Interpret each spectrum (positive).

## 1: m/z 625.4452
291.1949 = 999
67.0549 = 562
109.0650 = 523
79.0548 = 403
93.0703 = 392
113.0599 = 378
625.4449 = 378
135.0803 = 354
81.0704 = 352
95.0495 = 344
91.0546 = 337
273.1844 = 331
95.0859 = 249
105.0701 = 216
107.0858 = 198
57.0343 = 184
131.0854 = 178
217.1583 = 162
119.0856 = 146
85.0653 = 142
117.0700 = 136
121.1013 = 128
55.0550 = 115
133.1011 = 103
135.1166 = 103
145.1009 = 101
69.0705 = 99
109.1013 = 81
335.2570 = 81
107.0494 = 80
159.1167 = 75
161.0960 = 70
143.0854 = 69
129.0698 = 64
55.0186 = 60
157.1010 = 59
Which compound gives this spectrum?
Best ion formula, uncertain: C39H61O6+. Estimated probability 0.56. Energy setting: 27.5.

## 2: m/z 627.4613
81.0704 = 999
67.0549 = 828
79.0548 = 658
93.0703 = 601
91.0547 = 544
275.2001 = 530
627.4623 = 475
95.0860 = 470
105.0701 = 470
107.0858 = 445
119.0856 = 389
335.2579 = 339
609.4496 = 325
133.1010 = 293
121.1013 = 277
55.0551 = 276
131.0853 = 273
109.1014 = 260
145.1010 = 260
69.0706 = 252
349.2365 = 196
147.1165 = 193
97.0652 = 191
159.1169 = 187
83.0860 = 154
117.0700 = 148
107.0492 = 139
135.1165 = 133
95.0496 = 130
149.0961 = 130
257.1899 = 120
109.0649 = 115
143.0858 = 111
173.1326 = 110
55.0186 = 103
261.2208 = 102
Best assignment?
Best ion formula, uncertain: C39H63O6+. Energy setting: 27.5.

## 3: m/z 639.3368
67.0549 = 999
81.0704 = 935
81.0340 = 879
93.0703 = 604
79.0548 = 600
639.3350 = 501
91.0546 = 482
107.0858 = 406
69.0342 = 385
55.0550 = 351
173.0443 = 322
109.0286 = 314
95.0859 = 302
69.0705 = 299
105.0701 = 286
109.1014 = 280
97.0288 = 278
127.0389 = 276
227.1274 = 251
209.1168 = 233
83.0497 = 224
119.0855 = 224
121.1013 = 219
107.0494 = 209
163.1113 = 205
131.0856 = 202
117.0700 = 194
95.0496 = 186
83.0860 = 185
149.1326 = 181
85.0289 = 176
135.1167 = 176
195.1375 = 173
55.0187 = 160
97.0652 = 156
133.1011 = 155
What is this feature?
Low-mass fragments fit 109.0286 C6H5O2+, 107.0858 C8H11+, 95.0859 C7H11+, 93.0703 C7H9+, 91.0546 C7H7+, 81.0704 C6H9+, 81.0340 C5H5O+, 79.0548 C6H7+. Energy setting: 27.5.

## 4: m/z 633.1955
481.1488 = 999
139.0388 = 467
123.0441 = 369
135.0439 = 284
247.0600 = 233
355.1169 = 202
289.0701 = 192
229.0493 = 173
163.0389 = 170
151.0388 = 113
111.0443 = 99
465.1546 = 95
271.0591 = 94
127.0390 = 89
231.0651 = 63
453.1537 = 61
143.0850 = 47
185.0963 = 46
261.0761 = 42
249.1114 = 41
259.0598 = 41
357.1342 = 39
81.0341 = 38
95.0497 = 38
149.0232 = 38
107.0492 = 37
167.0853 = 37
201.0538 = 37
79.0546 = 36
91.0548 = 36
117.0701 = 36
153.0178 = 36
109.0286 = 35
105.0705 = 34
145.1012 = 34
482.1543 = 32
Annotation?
Ion C34H33O12+, likely [M+H]+ of C34H32O12; structure open. Estimated probability 0.73. Energy setting: 27.5.

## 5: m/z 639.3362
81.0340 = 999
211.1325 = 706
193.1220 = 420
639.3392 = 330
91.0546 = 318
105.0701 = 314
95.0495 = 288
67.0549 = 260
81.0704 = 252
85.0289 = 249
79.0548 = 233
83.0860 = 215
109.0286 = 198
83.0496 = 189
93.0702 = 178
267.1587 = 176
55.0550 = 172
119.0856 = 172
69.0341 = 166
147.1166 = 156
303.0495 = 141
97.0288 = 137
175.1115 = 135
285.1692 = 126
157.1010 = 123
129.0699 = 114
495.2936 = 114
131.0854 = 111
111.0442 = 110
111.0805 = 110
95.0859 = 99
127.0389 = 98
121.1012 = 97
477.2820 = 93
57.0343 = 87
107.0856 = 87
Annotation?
Best ion formula, uncertain: C33H51O12+. Estimated probability 0.81. Energy setting: 27.5.

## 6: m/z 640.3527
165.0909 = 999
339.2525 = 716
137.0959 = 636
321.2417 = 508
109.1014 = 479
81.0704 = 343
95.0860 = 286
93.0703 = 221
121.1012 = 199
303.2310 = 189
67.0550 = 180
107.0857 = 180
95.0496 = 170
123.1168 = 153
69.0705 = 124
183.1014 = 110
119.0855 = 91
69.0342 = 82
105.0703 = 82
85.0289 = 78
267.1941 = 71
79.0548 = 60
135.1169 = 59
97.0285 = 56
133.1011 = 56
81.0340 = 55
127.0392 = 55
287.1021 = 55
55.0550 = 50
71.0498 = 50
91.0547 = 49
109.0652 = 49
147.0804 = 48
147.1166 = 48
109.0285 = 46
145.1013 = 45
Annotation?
Ion C29H54NO14+, likely [M+NH4]+ of C29H50O14; structure open. Estimated probability 0.85. Energy setting: 27.5.

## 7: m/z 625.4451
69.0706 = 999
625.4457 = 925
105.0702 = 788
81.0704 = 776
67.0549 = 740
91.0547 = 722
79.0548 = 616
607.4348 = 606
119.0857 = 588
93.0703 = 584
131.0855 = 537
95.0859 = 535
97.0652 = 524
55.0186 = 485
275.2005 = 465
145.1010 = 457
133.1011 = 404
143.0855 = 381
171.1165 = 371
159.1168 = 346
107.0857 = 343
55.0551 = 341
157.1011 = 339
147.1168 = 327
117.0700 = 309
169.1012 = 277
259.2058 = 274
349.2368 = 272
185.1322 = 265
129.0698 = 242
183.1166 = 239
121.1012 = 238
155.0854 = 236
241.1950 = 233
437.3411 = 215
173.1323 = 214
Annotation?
Best ion formula, uncertain: C39H61O6+. Estimated probability 0.81. Energy setting: 27.5.

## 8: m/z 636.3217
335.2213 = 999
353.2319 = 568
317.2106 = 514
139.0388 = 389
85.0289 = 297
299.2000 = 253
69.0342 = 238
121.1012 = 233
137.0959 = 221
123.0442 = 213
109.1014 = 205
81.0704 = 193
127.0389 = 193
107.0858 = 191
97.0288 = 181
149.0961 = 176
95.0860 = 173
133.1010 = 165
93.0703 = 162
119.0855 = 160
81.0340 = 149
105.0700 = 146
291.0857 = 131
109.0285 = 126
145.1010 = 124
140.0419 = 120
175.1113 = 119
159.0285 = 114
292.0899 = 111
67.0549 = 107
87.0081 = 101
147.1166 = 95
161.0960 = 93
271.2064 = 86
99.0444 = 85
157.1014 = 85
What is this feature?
Ion C29H50NO14+, likely [M+NH4]+ of C29H46O14; structure open. Estimated probability 0.80. Energy setting: 27.5.

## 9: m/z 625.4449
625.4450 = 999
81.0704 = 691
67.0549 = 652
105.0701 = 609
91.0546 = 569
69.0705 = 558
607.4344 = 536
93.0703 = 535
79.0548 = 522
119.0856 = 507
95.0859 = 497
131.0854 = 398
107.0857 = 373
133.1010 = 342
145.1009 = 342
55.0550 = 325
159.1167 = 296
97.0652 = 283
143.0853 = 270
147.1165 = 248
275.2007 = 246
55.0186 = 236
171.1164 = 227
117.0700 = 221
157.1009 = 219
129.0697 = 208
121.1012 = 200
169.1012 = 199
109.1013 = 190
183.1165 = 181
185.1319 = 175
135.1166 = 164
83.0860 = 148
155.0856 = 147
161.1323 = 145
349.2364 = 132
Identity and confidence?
Best ion formula, uncertain: C39H61O6+. Estimated probability 0.81. Energy setting: 27.5.

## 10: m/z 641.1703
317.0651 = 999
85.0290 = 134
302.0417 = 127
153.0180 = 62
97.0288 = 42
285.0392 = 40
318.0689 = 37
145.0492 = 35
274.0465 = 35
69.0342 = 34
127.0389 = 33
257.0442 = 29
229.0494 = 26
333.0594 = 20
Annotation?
Ion C28H33O17+, likely [M+H]+ of C28H32O17; structure open. Likely class: Flavonoids. Estimated probability 0.99. Energy setting: 27.5.
Structure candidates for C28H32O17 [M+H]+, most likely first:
- Isorhamnetin 3-gentiobioside, COc1cc(-c2oc3cc(O)cc(O)c3c(=O)c2OC2OC(COC3OC(CO)C(O)C(O)C3O)C(O)C(O)C2O)ccc1O, p=0.30
- Isorhamnetin 3-sophoroside, COc1cc(-c2oc3cc(O)cc(O)c3c(=O)c2OC2OC(CO)C(O)C(O)C2OC2OC(CO)C(O)C(O)C2O)ccc1O, p=0.09
- RH-Mpap, COc1cc(O)c2c(=O)c(OC3OC(CO)C(O)C(O)C3OC3OC(CO)C(O)C(O)C3O)c(-c3ccc(O)c(O)c3)oc2c1, p=0.03
- something else, p=0.58

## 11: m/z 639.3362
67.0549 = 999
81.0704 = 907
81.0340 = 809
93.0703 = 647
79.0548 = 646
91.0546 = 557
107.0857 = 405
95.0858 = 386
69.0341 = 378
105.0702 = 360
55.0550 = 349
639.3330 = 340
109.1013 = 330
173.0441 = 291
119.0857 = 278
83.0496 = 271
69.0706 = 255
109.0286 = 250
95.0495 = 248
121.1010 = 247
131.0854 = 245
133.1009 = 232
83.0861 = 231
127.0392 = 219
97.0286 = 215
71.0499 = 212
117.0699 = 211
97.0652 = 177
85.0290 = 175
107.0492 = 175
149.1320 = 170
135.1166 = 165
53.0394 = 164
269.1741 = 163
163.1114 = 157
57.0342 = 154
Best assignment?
Low-mass fragments fit 107.0857 C8H11+, 95.0858 C7H11+, 93.0703 C7H9+, 91.0546 C7H7+, 81.0704 C6H9+, 81.0340 C5H5O+, 79.0548 C6H7+, 69.0341 C4H5O+. Energy setting: 27.5.

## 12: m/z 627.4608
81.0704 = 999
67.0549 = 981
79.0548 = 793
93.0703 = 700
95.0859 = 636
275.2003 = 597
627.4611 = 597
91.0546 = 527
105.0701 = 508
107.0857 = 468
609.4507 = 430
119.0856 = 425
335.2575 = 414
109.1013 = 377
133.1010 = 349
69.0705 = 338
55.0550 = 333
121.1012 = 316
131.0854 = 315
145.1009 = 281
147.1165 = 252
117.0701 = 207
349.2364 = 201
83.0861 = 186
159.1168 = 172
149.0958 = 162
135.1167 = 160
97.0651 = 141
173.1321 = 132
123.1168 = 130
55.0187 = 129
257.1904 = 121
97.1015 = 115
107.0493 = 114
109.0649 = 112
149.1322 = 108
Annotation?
Best ion formula, uncertain: C39H63O6+. Energy setting: 27.5.

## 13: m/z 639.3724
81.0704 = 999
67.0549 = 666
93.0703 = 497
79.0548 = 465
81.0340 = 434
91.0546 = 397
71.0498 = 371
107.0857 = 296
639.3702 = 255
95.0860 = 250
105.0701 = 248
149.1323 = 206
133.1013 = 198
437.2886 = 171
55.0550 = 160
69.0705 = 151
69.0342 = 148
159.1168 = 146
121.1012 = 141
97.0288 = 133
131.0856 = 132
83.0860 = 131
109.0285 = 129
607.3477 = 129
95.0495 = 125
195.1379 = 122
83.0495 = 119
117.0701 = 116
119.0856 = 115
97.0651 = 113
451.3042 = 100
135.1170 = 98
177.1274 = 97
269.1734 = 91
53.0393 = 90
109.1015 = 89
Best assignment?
Precursor loses CH4O to 607.3477. Low-mass fragments fit 107.0857 C8H11+, 95.0860 C7H11+, 93.0703 C7H9+, 91.0546 C7H7+, 81.0704 C6H9+, 81.0340 C5H5O+, 79.0548 C6H7+, 71.0498 C4H7O+. Energy setting: 27.5.

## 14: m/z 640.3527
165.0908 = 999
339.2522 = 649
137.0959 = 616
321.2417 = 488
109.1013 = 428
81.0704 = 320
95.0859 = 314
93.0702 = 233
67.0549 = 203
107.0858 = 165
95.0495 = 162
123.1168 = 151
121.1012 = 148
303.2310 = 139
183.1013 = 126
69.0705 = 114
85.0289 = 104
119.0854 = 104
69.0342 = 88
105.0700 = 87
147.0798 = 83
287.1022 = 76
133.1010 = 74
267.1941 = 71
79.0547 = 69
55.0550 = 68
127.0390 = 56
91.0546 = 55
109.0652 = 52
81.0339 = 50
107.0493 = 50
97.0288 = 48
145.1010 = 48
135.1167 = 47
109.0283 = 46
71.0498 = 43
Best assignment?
Ion C29H54NO14+, likely [M+NH4]+ of C29H50O14; structure open. Estimated probability 0.85. Energy setting: 27.5.

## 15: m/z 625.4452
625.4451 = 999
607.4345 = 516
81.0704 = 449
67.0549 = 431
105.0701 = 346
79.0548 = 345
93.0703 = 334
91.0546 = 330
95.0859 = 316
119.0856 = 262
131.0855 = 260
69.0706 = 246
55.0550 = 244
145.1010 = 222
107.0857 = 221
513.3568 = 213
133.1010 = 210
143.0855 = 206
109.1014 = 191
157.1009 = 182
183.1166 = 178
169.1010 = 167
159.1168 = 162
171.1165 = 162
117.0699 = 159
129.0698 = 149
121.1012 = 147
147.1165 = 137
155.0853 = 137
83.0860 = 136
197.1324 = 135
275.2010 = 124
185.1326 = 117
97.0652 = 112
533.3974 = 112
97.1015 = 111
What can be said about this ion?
Best ion formula, uncertain: C39H61O6+. Estimated probability 0.81. Energy setting: 27.5.

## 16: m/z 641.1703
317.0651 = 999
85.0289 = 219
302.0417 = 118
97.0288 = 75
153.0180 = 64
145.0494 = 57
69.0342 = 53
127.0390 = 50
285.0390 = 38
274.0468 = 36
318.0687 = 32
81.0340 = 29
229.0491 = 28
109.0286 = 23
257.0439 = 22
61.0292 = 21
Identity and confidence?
Ion C28H33O17+, likely [M+H]+ of C28H32O17; structure open. Likely class: Flavonoids. Estimated probability 0.98. Energy setting: 27.5.
Structure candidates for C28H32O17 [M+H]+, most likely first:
- Isorhamnetin 3-gentiobioside, COc1cc(-c2oc3cc(O)cc(O)c3c(=O)c2OC2OC(COC3OC(CO)C(O)C(O)C3O)C(O)C(O)C2O)ccc1O, p=0.30
- Isorhamnetin 3-sophoroside, COc1cc(-c2oc3cc(O)cc(O)c3c(=O)c2OC2OC(CO)C(O)C(O)C2OC2OC(CO)C(O)C(O)C2O)ccc1O, p=0.09
- RH-Mpap, COc1cc(O)c2c(=O)c(OC3OC(CO)C(O)C(O)C3OC3OC(CO)C(O)C(O)C3O)c(-c3ccc(O)c(O)c3)oc2c1, p=0.03
- something else, p=0.58

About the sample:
Species named by the depositors: Dioscorea bulbifera
Instrument: Q Exactive
Data set: Reference metabolome of Dioscorea bulbifera, several tissues, redundant spectra removed
